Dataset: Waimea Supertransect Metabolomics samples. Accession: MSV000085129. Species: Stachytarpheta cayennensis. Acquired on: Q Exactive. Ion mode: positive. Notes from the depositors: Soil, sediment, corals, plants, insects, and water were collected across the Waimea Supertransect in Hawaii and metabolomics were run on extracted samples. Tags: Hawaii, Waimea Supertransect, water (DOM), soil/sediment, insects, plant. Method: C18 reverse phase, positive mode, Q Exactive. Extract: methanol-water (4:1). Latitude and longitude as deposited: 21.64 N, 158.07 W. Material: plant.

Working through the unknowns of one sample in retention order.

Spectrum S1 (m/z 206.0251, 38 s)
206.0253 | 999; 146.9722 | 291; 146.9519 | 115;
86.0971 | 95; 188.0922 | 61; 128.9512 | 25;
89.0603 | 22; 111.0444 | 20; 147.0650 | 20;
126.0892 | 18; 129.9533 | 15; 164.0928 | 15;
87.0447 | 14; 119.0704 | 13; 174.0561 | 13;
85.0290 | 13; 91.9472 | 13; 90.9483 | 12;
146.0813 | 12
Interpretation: Likely inorganic or metal-containing ion.

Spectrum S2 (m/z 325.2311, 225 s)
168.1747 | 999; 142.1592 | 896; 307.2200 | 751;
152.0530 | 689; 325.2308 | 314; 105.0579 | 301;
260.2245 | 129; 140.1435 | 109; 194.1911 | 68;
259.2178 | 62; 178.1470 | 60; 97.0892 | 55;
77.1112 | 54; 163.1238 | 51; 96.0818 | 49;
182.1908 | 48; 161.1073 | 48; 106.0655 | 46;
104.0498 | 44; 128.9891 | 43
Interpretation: Formula candidates: C18H33N2OS+, score 0.37. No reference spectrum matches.

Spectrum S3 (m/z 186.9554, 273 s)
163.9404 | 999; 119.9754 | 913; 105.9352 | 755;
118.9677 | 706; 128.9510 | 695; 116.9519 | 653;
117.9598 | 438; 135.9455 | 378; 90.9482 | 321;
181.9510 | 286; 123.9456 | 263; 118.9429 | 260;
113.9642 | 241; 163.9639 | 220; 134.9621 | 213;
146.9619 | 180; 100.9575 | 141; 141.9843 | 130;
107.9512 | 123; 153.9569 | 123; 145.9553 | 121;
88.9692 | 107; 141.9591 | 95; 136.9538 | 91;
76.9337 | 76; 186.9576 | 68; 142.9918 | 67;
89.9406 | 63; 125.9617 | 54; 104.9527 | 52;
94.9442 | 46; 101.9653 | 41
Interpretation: Likely inorganic or metal-containing ion.

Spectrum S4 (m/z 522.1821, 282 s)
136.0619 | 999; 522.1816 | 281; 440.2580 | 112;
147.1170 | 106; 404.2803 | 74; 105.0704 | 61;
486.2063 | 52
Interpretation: No confident formula. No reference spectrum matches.
